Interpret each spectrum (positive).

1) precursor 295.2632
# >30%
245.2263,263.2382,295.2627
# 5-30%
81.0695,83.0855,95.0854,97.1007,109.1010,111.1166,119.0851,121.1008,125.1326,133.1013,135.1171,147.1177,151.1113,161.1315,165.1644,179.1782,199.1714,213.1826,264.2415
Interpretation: Ion formula C19H35O2+; adduct and structure open. Retention 671 s.
Fragment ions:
81.0695 C6H9+
83.0855 C6H11+
95.0854 C7H11+
97.1007 C7H13+
109.1010 C8H13+
111.1166 C8H15+
119.0851 C9H11+
121.1008 C9H13+
125.1326 C9H17+
133.1013 C10H13+
135.1171 C10H15+
151.1113 C10H15O+
161.1315 C12H17+
165.1644 C12H21+
179.1782 C13H23+
245.2263 C18H29+
295.2627 C19H35O2+ precursor

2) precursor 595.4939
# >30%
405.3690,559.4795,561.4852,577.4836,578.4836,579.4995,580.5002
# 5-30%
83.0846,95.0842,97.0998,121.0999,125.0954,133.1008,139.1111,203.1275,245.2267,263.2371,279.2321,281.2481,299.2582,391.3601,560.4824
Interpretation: Ion formula C36H67O6+; adduct and structure open. Retention 695 s.

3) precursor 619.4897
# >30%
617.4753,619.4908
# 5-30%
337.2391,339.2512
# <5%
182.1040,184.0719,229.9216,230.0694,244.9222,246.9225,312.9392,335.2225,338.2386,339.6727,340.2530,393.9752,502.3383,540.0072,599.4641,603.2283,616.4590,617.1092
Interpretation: Tentative composition C36H68NaO6+. This scan alone may not settle the call. Retention 690 s.

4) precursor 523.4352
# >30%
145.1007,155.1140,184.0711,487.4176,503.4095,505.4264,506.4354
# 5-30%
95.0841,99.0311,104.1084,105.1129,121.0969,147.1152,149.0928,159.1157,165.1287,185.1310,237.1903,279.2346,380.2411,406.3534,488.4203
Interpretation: Fragments with one fitting formula: 145.1007 C11H13+, 121.0969 C4H13N2O2+, 105.1129 C3H13N4+. Retention 682 s.

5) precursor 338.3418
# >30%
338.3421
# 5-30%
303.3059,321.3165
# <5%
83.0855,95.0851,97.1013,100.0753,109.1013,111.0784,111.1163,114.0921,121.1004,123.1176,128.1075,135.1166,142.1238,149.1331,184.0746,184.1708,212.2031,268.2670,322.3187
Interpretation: Ion formula C22H44NO+; adduct and structure open. This scan alone may not settle the call. Retention 682 s.

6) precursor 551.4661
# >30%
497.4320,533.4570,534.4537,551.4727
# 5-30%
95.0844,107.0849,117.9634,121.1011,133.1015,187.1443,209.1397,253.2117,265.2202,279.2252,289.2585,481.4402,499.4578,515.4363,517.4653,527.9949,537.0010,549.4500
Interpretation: Tentative composition C34H63O5+. This scan alone may not settle the call. Retention 711 s.

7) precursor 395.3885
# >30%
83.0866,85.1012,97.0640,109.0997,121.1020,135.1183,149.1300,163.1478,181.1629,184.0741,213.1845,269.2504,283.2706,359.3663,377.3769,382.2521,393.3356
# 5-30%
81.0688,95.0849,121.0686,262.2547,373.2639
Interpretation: Neutral losses: H2O to 377.3769, 2 H2O to 359.3663. Fragments with one fitting formula: 163.1478 C12H19+, 95.0849 C7H11+, 85.1012 C6H13+. Retention 711 s.

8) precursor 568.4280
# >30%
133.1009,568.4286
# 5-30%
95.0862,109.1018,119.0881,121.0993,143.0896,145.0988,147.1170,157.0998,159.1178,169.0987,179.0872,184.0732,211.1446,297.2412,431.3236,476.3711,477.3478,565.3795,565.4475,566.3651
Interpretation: Fragments with one fitting formula: 147.1170 C11H15+, 133.1009 C10H13+. Retention 685 s.

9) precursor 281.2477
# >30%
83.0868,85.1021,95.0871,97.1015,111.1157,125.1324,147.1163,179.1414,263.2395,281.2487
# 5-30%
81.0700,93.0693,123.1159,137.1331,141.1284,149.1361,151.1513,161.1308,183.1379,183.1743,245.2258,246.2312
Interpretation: Ion formula C18H33O2+; adduct and structure open. This scan alone may not settle the call. Retention 695 s.

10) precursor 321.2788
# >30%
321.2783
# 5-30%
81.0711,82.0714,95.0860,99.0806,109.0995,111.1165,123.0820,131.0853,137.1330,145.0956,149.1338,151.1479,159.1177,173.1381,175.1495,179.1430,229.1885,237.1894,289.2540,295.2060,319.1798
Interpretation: Ion formula C21H37O2+; adduct and structure open. Retention 685 s.

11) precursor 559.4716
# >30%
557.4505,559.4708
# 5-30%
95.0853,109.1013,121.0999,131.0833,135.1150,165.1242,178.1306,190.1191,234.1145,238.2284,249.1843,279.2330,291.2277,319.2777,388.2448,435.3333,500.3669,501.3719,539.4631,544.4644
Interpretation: Ion formula C36H63O4+; adduct and structure open. This scan alone may not settle the call. Some main peaks are unassigned, so the spectrum may be mixed. Retention 684 s.

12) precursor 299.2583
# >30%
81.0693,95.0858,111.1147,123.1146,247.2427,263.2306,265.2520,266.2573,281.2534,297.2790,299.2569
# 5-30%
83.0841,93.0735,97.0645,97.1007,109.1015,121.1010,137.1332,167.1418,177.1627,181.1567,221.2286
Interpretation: Tentative composition C18H35O3+. Retention 706 s.

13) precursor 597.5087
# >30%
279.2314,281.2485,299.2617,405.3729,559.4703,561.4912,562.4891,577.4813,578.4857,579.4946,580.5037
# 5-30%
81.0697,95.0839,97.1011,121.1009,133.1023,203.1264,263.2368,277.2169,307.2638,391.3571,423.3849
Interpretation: Tentative composition C36H69O6+. Retention 690 s.

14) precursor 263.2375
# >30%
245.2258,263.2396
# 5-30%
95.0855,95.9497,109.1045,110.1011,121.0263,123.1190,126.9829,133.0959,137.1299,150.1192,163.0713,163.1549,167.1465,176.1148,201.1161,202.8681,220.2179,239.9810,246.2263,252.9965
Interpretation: Neutral losses: H2O to 245.2258. Fragments with one fitting formula: 95.0855 C7H11+. Retention 671 s.

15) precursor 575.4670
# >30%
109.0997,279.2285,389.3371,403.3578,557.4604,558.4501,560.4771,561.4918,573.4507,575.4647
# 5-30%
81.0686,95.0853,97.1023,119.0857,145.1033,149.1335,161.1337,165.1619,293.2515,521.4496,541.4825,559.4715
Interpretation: Tentative composition C36H63O5+. Retention 687 s.

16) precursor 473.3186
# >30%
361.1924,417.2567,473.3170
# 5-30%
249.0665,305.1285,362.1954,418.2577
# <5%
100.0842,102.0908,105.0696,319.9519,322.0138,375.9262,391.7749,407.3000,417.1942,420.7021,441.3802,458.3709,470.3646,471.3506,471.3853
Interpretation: Ion formula C29H46O3P+; adduct and structure open. This scan alone may not settle the call. Retention 695 s.

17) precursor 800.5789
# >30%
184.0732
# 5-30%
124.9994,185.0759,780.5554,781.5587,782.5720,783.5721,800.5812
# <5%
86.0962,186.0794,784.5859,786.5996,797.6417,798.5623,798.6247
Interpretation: Tentative composition C44H83NO9P+. Retention 700 s.
Fragment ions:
124.9994 C2H6O4P+
184.0732 C5H15NO4P+
800.5812 C44H83NO9P+ precursor

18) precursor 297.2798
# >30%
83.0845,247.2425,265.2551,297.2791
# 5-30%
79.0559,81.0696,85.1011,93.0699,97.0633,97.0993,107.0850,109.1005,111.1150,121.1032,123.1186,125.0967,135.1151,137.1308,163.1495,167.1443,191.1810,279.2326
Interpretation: Ion formula C19H37O2+; adduct and structure open. This scan alone may not settle the call. Retention 709 s.

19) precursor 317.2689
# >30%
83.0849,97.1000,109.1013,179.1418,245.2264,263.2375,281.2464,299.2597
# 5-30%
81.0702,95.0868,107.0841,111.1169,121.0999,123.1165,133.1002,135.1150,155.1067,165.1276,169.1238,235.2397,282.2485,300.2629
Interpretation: Ion formula C18H37O4+; adduct and structure open. Likely class: Fatty Acyls. Retention 695 s.
Fragment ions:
81.0702 C6H9+
83.0849 C6H11+
109.1013 C8H13+
111.1169 C8H15+
123.1165 C9H15+
133.1002 C10H13+
155.1067 C9H15O2+
165.1276 C11H17O+
245.2264 C18H29+
263.2375 C18H31O+
281.2464 C18H33O2+

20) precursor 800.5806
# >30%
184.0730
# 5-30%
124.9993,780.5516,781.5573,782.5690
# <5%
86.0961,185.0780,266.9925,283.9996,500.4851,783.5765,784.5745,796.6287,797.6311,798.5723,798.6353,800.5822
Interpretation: Tentative composition C44H83NO9P+. Likely class: Glycerophospholipids. Retention 680 s.
Fragment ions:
124.9993 C2H6O4P+
184.0730 C5H15NO4P+
782.5690 C44H81NO8P+
800.5822 C44H83NO9P+ precursor

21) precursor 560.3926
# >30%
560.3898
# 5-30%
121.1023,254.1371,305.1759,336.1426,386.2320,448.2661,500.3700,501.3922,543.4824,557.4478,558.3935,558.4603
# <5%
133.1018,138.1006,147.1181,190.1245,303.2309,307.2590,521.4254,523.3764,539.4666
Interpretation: Neutral losses: C2H4O2 to 500.3700. Retention 688 s.

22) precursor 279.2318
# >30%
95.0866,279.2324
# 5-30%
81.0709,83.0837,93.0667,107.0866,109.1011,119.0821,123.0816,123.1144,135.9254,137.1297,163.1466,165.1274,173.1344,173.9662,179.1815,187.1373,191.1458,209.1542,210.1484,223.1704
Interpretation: Ion formula C18H31O2+; adduct and structure open. Retention 674 s.

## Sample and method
Species: Homo sapiens
Instrument: maXis 4G
Preparation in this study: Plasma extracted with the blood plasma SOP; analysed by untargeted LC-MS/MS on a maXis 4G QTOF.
Material: blood plasma
Clinical group: liver cirrhosis
Title: Nobel twin study blood plasma
